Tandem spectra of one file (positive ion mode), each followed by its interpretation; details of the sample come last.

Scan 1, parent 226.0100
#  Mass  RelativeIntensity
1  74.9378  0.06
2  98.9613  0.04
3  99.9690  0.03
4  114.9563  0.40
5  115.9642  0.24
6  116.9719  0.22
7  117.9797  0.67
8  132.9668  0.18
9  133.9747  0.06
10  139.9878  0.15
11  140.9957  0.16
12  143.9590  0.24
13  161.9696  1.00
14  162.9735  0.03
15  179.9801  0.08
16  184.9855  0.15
Likely inorganic or metal-containing ion. Estimated probability 0.80. RT 373 s.

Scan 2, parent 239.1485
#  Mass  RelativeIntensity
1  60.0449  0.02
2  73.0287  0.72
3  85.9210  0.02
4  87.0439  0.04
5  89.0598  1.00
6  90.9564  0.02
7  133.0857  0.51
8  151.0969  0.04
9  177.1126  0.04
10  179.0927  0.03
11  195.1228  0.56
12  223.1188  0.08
[M+H]+ of C10H22O6, probably pentaethylene glycol, OCCOCCOCCOCCOCCO. Estimated probability 0.88. RT 375 s.
Chance of each structure for C10H22O6 [M+H]+: 88% pentaethylene glycol, OCCOCCOCCOCCOCCO; 12% something else
Peak assignments: 73.0287: C3H5O2+; 87.0439: C4H7O2+; 89.0598: C4H9O2+ from *CCOCCO; 133.0857: C6H13O3+ from *CCOCCOCCO; 151.0969: C6H15O4+ from *OCCOCCOCCO; 177.1126: C8H17O4+ from *CCOCCOCCOCCO; 195.1228: C8H19O5+ (loss of C2H4O); 223.1188: C9H19O6+ (loss of CH4)

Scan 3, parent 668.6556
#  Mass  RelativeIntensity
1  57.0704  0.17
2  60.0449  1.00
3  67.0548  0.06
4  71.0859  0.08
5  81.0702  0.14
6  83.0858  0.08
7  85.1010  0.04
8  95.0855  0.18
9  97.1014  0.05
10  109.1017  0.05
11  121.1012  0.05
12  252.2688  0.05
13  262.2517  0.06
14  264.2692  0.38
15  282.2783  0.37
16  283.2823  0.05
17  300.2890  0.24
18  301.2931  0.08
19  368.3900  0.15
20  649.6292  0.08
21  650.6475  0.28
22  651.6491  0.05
Probably Cer 42:0;O3, C42H85NO4, as [M+H]+. Estimated probability 0.71. RT 375 s.
Peak assignments: 57.0704: C4H9+; 60.0449: C2H6NO+; 67.0548: C5H7+; 71.0859: C5H11+; 81.0702: C6H9+; 83.0858: C6H11+; 85.1010: C6H13+; 95.0855: C7H11+; 97.1014: C7H13+; 109.1017: C8H13+; 121.1012: C9H13+; 252.2688: C17H34N+; 262.2517: C18H32N+; 264.2692: C18H34N+; 282.2783: C18H36NO+; 300.2890: C18H38NO2+; 368.3900: C24H50NO+; 650.6475: C42H84NO3+ (loss of H2O)

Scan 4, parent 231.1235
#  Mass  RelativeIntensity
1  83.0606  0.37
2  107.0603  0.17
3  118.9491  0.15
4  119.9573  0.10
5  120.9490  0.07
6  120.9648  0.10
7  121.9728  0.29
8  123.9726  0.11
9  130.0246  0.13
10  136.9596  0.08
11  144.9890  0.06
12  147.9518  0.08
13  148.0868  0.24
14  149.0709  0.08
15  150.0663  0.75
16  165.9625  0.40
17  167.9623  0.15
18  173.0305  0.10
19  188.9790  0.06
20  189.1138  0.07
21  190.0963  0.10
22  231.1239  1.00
Composition C12H15N4O+; not identified further. A better scan would help confirm this. RT 378 s.

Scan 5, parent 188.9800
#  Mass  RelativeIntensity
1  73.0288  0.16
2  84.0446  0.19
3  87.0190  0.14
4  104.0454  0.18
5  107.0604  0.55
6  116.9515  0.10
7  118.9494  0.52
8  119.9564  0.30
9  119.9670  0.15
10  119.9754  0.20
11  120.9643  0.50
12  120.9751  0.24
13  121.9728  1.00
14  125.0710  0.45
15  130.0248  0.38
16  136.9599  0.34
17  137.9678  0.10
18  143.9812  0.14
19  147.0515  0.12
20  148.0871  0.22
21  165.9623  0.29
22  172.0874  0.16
Likely inorganic or metal-containing ion. A better scan would help confirm this. Estimated probability 0.78. RT 379 s.

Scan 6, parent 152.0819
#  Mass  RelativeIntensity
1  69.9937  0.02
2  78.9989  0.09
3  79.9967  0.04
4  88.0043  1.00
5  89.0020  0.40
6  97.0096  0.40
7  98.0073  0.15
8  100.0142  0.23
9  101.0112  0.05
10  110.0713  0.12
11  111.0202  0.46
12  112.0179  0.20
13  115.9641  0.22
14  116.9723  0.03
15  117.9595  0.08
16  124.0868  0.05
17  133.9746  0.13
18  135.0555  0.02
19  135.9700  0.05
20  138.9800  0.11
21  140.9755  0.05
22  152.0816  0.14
Best ion formula, uncertain: C7H10N3O+. The call may need more than this one scan. Much of the strong signal is not assigned to this ion. RT 379 s.

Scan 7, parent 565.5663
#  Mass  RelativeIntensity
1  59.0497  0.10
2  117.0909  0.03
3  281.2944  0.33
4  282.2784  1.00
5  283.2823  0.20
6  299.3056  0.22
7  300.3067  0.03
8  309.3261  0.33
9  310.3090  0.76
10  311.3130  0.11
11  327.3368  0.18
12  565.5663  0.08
Likely N-[2-(hexadecanoylamino)ethyl]octadecanamide, CCCCCCCCCCCCCCCCCC(=O)NCCNC(=O)CCCCCCCCCCCCCCC or a close isomer (C36H72N2O2, [M+H]+). Likely class: Fatty Acyls. Estimated probability 0.73. RT 379 s.
Chance of each structure for C36H72N2O2 [M+H]+: 73% N-[2-(hexadecanoylamino)ethyl]octadecanamide, CCCCCCCCCCCCCCCCCC(=O)NCCNC(=O)CCCCCCCCCCCCCCC; 27% something else
Peak assignments: 59.0497: C3H7O+; 281.2944: C18H37N2+; 282.2784: C18H36NO+; 299.3056: C18H39N2O+; 309.3261: C20H41N2+; 310.3090: C20H40NO+; 327.3368: C20H43N2O+; 565.5663: C36H73N2O2+ precursor

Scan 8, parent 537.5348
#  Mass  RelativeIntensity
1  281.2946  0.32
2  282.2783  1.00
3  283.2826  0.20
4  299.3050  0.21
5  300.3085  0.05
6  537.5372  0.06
Tentatively N-[2-(hexadecanoylamino)ethyl]hexadecanamide, CCCCCCCCCCCCCCCC(=O)NCCNC(=O)CCCCCCCCCCCCCCC or a related isomer (C34H68N2O2, [M+H]+). Likely class: Fatty Acyls. Estimated probability 0.68. RT 380 s.
Chance of each structure for C34H68N2O2 [M+H]+: 68% N-[2-(hexadecanoylamino)ethyl]hexadecanamide, CCCCCCCCCCCCCCCC(=O)NCCNC(=O)CCCCCCCCCCCCCCC; 32% something else
Peak assignments: 281.2946: C18H37N2+; 282.2783: C18H36NO+; 299.3050: C18H39N2O+; 537.5372: C34H69N2O2+ precursor

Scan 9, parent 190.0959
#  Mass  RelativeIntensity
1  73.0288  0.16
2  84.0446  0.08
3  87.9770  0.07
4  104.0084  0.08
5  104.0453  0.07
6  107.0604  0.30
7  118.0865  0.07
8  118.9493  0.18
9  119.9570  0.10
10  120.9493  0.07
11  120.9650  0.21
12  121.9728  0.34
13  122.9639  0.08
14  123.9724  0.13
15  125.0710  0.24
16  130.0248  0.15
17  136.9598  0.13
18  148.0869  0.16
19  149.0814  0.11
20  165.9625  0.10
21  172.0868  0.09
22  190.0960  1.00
Fragments with one fitting formula: 118.0865 C5H12NO2+, 107.0604 C6H7N2+, 84.0446 C4H6NO+. Possible markers: 84.0446 (glutamate or glutamine fragment). RT 381 s.

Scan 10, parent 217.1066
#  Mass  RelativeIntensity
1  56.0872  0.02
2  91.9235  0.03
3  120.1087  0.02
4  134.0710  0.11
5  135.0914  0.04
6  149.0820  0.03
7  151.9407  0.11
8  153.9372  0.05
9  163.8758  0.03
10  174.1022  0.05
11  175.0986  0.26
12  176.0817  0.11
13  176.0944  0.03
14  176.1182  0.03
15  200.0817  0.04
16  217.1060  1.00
Fragments with one fitting formula: 174.1022 C10H12N3+, 135.0914 C8H11N2+, 134.0710 C7H8N3+. RT 382 s.

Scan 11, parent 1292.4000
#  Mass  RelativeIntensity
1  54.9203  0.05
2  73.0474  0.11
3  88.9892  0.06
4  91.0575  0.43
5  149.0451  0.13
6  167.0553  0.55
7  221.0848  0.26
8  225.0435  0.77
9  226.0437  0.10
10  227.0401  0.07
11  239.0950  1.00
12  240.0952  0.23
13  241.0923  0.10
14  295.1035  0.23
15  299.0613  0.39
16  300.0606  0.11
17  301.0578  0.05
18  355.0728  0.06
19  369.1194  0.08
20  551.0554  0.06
Likely siloxane background ion. Estimated probability 0.95. RT 382 s.

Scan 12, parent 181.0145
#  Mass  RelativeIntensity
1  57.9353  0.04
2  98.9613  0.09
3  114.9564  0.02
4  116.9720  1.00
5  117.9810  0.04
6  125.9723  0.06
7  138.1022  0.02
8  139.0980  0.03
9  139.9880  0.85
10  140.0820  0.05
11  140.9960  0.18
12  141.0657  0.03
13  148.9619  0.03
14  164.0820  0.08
Likely nickel adduct ion: NiC6H9N3+. Estimated probability 0.54. RT 384 s.

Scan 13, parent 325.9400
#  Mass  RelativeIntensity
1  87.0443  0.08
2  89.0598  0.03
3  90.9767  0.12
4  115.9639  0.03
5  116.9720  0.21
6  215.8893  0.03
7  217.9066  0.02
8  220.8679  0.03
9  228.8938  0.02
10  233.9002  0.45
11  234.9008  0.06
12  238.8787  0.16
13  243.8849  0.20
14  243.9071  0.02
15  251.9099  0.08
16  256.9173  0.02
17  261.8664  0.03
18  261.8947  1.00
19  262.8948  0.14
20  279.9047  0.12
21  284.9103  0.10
Likely inorganic or metal-containing ion. Estimated probability 0.80. RT 384 s.

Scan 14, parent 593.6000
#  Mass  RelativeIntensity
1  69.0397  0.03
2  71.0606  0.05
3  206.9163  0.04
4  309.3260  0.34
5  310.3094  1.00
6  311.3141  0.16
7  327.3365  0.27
Likely CCCCCCCCCCCCCCCCCC(=O)NCCNC(=O)CCCCCCCCCCCCCCCCC or a close isomer (C38H76N2O2, [M+H]+). Estimated probability 0.75. RT 386 s.
Chance of each structure for C38H76N2O2 [M+H]+: 75% CCCCCCCCCCCCCCCCCC(=O)NCCNC(=O)CCCCCCCCCCCCCCCCC; 25% something else
Peak assignments: 71.0606: C3H7N2+; 309.3260: C20H41N2+; 310.3094: C20H40NO+; 327.3365: C20H43N2O+

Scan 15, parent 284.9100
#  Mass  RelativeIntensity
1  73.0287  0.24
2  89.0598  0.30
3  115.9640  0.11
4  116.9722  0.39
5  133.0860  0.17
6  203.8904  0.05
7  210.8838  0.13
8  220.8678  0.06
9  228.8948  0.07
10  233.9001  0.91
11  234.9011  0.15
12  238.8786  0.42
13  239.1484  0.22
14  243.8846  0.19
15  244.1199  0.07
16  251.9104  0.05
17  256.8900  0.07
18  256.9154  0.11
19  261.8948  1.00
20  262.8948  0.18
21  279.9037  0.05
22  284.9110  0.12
Likely inorganic or metal-containing ion. Estimated probability 0.80. RT 387 s.

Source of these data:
Acquired on: Q Exactive
Run type: blank
Method: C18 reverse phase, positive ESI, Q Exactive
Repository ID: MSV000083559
